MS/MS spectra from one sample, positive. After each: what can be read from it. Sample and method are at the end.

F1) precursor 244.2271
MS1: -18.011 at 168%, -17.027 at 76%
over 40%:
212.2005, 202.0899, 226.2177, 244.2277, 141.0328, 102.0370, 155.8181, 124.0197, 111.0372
Composition C14H30NO2+; not identified further. Much of the strong signal is not assigned to this ion. Elutes at 29.3 min. Collision energy 21.

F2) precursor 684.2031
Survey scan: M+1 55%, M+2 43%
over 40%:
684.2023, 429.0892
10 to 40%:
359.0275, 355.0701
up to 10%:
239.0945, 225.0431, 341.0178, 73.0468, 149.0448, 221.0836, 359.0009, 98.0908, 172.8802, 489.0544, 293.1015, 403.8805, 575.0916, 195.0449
Likely siloxane background ion. Elutes at 29.4 min. Collision energy 21.

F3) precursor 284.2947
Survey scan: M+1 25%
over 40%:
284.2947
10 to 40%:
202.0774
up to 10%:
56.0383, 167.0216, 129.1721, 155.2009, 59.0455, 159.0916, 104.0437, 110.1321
Best ion formula, uncertain: C18H38NO+. Elutes at 29.4 min. Collision energy 21.

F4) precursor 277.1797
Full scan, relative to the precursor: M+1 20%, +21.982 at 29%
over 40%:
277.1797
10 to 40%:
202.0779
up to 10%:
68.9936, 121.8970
Best ion formula, uncertain: C17H25O3+. This scan alone may not settle the call. Elutes at 29.4 min. Collision energy 21.

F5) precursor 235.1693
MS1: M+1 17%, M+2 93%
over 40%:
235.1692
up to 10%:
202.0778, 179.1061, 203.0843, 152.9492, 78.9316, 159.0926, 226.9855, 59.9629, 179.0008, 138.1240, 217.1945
Best ion formula, uncertain: C15H23O2+. Elutes at 29.4 min. Collision energy 21.

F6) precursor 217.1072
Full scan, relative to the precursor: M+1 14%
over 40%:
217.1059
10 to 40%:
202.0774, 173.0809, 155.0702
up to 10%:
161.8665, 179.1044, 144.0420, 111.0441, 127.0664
Best ion formula, uncertain: C10H17O5+. The call may need more than this one scan. Elutes at 29.4 min. Collision energy 21.
Possible structures (probability): bis(2-hydroxyethyl) hexanedioate, O=C(CCCCC(=O)OCCO)OCCO as [M+H-H2O]+ (10%); Lactone G (AA-DEG), O=C1CCCCC(=O)OCCOCCO1 as [M+H]+ (10%); 6-[2-(2-hydroxyethoxy)ethoxy]-6-oxohexanoic acid, O=C(O)CCCCC(=O)OCCOCCO as [M+H-H2O]+ (7%); not listed (73%)
Peak formulas, by exact mass: m/z 111.0441 C6H7O2+; m/z 155.0702 C8H11O3+ (C2H6O2 lost); m/z 173.0809 C8H13O4+ (C2H4O lost); m/z 217.1059 C10H17O5+ precursor

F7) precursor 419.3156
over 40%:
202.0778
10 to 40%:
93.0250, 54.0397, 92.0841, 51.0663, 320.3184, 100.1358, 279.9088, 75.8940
Best ion formula, uncertain: C26H43O4+. This scan alone may not settle the call. Much of the strong signal is not assigned to this ion. The spectrum may be mixed. Elutes at 29.4 min. Collision energy 21.

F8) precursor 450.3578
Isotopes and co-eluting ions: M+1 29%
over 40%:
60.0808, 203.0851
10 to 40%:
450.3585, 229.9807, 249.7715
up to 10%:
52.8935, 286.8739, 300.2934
Best ion formula, uncertain: C27H48NO4+. Elutes at 29.4 min. Collision energy 21.
Possible structures for C27H47NO4 [M+H]+ (probability): CCCNC(=O)CCC(C)C1CCC2C3C(O)C(O)C4CC(O)CCC4(C)C3CCC12C (12%); not listed (88%)
Peak formulas, by exact mass: m/z 60.0808 C3H10N+; m/z 450.3585 C27H48NO4+ precursor

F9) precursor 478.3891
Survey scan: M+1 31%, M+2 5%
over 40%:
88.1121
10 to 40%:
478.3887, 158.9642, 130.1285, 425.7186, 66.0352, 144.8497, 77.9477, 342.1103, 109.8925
Best ion formula, uncertain: C29H52NO4+. Much of the strong signal is not assigned to this ion. Elutes at 29.4 min. Collision energy 21.

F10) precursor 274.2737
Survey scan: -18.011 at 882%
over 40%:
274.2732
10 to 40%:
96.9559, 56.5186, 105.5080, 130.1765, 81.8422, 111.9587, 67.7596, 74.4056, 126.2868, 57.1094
Best ion formula, uncertain: C16H36NO2+. This scan alone may not settle the call. Much of the strong signal is not assigned to this ion. Elutes at 29.5 min. Collision energy 21.

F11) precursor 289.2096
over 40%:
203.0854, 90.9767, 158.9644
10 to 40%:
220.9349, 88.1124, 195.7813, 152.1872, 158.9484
Likely inorganic or metal-containing ion. This scan alone may not settle the call. The spectrum may be mixed. Elutes at 29.5 min. Collision energy 21.

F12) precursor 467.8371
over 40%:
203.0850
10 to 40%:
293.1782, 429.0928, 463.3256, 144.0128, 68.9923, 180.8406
Likely inorganic or metal-containing ion. This scan alone may not settle the call. Elutes at 29.5 min. Collision energy 21.

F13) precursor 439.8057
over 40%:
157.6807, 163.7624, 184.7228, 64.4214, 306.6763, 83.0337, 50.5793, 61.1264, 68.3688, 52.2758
Likely inorganic or metal-containing ion. This scan alone may not settle the call. Elutes at 29.5 min. Collision energy 21.

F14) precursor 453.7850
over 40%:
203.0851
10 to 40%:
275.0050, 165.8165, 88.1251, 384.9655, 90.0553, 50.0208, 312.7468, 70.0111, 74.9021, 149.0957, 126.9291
Likely inorganic or metal-containing ion. This scan alone may not settle the call. Elutes at 29.5 min. Collision energy 21.

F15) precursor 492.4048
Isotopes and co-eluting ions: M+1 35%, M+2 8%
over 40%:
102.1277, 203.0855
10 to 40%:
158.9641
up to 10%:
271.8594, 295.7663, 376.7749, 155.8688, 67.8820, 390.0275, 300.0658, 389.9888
Best ion formula, uncertain: C30H54NO4+. This scan alone may not settle the call. Elutes at 29.5 min. Collision energy 21.
Peak formulas, by exact mass: m/z 102.1277 C6H16N+

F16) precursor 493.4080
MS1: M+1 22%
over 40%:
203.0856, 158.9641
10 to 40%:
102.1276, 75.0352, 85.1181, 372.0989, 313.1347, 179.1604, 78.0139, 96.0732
Best ion formula, uncertain: C30H54NO4+. What was isolated is the M+1 isotope of that ion. Elutes at 29.5 min. Collision energy 21.

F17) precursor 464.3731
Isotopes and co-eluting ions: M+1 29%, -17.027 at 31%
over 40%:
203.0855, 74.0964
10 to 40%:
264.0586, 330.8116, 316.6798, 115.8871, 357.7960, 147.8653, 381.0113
Best ion formula, uncertain: C28H50NO4+. Elutes at 29.5 min. Collision energy 21.

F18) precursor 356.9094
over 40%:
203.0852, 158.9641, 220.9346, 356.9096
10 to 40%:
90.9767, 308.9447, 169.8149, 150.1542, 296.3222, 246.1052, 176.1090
Likely inorganic or metal-containing ion. Elutes at 29.5 min. Collision energy 21.

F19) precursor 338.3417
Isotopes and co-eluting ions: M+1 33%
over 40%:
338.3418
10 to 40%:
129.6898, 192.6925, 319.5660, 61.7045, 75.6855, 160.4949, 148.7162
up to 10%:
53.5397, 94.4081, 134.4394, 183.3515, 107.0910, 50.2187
Best ion formula, uncertain: C22H44NO+. This scan alone may not settle the call. Elutes at 29.5 min. Collision energy 21.

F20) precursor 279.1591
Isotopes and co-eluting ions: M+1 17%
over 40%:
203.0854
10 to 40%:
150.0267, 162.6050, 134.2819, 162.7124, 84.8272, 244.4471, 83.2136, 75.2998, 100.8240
Composition C16H23O4+; not identified further. This scan alone may not settle the call. Much of the strong signal is not assigned to this ion. Elutes at 29.5 min. Collision energy 21.

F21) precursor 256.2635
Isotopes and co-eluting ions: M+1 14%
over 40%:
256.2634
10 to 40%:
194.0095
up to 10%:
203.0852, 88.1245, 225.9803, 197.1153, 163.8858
Best ion formula, uncertain: C16H34NO+. Elutes at 29.6 min. Collision energy 21.

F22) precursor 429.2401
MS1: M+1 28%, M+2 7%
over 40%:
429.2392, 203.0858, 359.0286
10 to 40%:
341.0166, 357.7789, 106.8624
Likely siloxane background ion. This scan alone may not settle the call. Elutes at 29.6 min. Collision energy 21.

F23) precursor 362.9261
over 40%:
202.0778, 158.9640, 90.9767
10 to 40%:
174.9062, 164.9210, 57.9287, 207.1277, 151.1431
Probably not a sample metabolite as such: salt cluster ion, C5HO6F6Na4+. Elutes at 29.6 min. Collision energy 21.

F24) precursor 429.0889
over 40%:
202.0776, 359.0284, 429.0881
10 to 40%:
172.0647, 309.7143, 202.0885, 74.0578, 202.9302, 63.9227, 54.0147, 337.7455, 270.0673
Likely siloxane background ion. This scan alone may not settle the call. The spectrum may be mixed. Elutes at 29.6 min. Collision energy 21.

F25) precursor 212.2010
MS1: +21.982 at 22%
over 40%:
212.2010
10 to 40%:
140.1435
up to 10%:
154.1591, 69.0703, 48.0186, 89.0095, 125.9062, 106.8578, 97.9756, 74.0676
Best ion formula, uncertain: C13H26NO+. Elutes at 29.6 min. Collision energy 21.
Peak formulas, by exact mass: m/z 69.0703 C5H9+; m/z 140.1435 C9H18N+ (C4H8O lost); m/z 154.1591 C10H20N+ (C3H6O lost); m/z 212.2010 C13H26NO+ precursor

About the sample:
Source: Homo sapiens; human cytomegalovirus
Instrument: Thermo Orbitrap Exploris 240
This injection: material: cultured primary fibroblast cells; treatment: HCMV infection with vehicle (water); time: 72 hours post infection; strain: primary human foreskin fibroblasts (HFF); method: positive mode, reversed phase C18; dna synthesis inhibtor: H20 Time
Title: Measuring PC lipids in HCMV infected fibroblasts treated with phosphonoacetic acid (PAA).
